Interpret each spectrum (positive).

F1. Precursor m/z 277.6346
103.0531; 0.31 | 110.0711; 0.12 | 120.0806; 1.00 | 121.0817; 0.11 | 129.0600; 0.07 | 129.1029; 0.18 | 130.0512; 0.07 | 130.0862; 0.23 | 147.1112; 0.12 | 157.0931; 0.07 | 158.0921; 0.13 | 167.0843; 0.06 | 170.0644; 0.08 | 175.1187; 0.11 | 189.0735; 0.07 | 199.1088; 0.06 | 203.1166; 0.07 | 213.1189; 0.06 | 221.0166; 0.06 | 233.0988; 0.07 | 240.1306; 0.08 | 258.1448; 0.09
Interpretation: No confident formula. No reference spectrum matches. Eluted at 43 s.

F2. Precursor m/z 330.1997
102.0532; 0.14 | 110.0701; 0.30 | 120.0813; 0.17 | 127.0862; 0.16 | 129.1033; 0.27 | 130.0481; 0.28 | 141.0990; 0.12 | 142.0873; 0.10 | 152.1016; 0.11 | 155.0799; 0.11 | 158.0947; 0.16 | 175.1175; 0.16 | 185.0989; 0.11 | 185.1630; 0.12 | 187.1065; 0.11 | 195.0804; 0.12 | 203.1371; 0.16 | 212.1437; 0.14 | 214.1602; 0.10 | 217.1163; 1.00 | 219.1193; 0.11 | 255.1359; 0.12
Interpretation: Low-mass fragments fit 102.0532 C4H8NO2+. No confident formula. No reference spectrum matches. Eluted at 60 s.

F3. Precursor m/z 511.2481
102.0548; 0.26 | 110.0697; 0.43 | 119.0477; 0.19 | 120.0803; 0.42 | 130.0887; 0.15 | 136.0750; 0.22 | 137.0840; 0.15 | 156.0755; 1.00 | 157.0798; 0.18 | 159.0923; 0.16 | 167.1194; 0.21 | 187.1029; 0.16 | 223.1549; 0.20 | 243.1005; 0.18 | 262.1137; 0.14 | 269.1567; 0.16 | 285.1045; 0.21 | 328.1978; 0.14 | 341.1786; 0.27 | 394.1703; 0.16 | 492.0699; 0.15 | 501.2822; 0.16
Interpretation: Low-mass fragments fit 102.0548 C4H8NO2+. No confident formula. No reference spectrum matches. Eluted at 91 s.

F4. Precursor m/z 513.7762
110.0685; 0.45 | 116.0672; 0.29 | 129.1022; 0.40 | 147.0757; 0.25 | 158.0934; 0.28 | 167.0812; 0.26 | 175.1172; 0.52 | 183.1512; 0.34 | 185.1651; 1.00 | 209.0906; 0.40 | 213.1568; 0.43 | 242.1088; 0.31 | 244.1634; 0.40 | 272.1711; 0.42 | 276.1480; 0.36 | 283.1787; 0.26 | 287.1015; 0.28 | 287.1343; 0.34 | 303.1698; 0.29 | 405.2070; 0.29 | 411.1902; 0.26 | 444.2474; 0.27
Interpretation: No confident formula. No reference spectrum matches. Eluted at 157 s.

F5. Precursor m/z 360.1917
98.0596; 0.15 [C5H8NO+] | 110.0710; 0.32 [C5H8N3+] | 113.0746; 0.12 | 116.0706; 0.17 [C5H10NO2+] | 120.0792; 0.42 | 129.1011; 0.27 | 136.0735; 0.13 | 147.1119; 0.14 [C6H15N2O2+] | 164.1140; 0.13 | 170.0580; 0.14 | 175.1159; 0.22 [C9H19OS+] | 183.1122; 0.40 [C9H15N2O2+] | 188.0702; 0.13 [C11H10NO2+] | 197.1259; 0.13 | 201.1229; 0.22 [C9H17N2O3+] | 215.1377; 0.23 [C10H19N2O3+] | 217.1331; 0.33 [C13H17N2O+] | 229.1146; 0.24 | 243.1313; 0.21 [C11H19N2O4+] | 263.1365; 1.00 [C14H19N2O3+ (loss of C2H11NOS)] | 264.1423; 0.12 | 287.1415; 0.16 [C13H23N2O3S+ (loss of C3H7NO)]
Interpretation: Best ion formula, uncertain: C16H30N3O4S+. This spectrum alone may not be enough to confirm it. Eluted at 179 s.

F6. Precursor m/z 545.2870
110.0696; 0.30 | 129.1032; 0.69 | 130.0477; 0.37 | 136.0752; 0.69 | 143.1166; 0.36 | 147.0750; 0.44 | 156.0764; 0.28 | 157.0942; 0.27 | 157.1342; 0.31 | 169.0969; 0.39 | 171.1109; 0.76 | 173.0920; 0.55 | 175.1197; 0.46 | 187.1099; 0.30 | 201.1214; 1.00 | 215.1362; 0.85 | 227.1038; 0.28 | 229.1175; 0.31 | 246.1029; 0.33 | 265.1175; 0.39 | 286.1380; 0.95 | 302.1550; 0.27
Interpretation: Low-mass fragments fit 157.1342 C8H17N2O+, 147.0750 C5H11N2O3+. No confident formula. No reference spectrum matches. Eluted at 192 s.

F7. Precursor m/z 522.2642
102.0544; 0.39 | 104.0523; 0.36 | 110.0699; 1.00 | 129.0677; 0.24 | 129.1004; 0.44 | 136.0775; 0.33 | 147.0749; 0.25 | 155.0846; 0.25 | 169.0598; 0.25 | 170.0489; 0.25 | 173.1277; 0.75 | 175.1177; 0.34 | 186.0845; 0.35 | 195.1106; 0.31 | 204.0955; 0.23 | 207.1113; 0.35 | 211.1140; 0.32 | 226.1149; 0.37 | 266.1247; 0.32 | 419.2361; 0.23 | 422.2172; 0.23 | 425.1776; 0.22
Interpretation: Low-mass fragments fit 147.0749 C5H11N2O3+, 102.0544 C4H8NO2+. No confident formula. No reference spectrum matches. Eluted at 195 s.

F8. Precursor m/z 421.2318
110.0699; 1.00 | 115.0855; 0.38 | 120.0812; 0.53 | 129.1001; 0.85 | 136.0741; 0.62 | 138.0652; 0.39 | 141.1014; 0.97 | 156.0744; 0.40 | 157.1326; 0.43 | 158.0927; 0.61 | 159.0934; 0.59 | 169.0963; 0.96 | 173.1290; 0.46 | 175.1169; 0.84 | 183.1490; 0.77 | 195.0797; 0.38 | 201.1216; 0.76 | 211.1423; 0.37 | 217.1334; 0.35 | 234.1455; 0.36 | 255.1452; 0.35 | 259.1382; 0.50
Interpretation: Low-mass fragments fit 115.0855 C5H11N2O+. No confident formula. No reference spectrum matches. Eluted at 206 s.

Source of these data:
Organism or sample type: Mus musculus
Mass spectrometer: maXis
Preparation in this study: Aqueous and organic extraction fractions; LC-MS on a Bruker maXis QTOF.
Sample metadata: extract: aqueous
Title: Mouse dataset
